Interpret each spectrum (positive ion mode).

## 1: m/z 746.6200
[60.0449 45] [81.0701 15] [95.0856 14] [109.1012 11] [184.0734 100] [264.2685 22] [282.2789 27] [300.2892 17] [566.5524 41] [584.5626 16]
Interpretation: Small ions: 109.1012 C8H13+, 95.0856 C7H11+, 81.0701 C6H9+, 60.0449 C2H6NO+. Candidate ion formulas, none certain: C46H85NO4P+, score 0.18. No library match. tR 423 s.

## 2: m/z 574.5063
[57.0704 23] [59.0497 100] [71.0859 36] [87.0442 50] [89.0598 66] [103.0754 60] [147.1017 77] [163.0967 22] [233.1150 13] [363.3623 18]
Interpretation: Small ions: 89.0598 C4H9O2+, 87.0442 C4H7O2+, 71.0859 C5H11+, 59.0497 C3H7O+, 57.0704 C4H9+. Candidate ion formulas, none certain: C33H68NO6+, score 0.25. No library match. tR 424 s.

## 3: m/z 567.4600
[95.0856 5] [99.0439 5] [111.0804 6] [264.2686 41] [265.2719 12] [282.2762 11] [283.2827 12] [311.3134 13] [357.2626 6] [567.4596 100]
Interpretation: Small ions: 95.0856 C7H11+. No formula scored well. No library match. tR 425 s.

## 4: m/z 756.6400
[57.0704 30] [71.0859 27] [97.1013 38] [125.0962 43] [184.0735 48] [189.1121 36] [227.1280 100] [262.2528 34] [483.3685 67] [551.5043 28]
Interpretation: Small ions: 97.1013 C7H13+, 71.0859 C5H11+, 57.0704 C4H9+. No formula scored well. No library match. tR 423 s.

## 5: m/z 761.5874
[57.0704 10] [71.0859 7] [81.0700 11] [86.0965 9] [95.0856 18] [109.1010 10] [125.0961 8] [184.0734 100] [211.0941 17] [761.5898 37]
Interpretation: Small ions: 109.1010 C8H13+, 95.0856 C7H11+, 86.0965 C5H12N+, 81.0700 C6H9+, 57.0704 C4H9+. No formula scored well. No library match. tR 422 s.

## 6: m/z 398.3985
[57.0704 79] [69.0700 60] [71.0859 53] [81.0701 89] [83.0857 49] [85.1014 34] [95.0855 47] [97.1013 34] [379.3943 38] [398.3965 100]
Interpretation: Small ions: 83.0857 C6H11+, 81.0701 C6H9+, 71.0859 C5H11+, 69.0700 C5H9+, 57.0704 C4H9+. Candidate ion formulas, none certain: C25H52NO2+, score 0.73. The first would be C25H51NO2 as [M+H]+. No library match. tR 423 s.

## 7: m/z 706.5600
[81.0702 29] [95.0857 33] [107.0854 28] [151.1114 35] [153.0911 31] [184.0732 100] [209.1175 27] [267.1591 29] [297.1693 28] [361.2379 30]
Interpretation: Small ions: 107.0854 C8H11+, 95.0857 C7H11+, 81.0702 C6H9+. No formula scored well. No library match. tR 424 s.

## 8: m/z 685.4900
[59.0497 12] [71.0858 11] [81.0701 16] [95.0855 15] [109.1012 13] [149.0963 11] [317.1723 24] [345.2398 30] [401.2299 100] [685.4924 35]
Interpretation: Small ions: 109.1012 C8H13+, 95.0855 C7H11+, 81.0701 C6H9+, 71.0858 C5H11+, 59.0497 C3H7O+. Candidate ion formulas, none certain: C37H70N2O7P+, score 0.09. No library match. tR 425 s.

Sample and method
Sample origin: Homo sapiens
Acquired on: Q Exactive
Preparation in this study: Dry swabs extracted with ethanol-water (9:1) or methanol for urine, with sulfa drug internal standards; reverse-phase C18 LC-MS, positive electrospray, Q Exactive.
Sample: extract: ethanol-water (9:1); material: oral cavity; clinical group: healthy; method: C18 positive ESI, Q Exactive
Dataset: Amerindians UrbanizationGradient
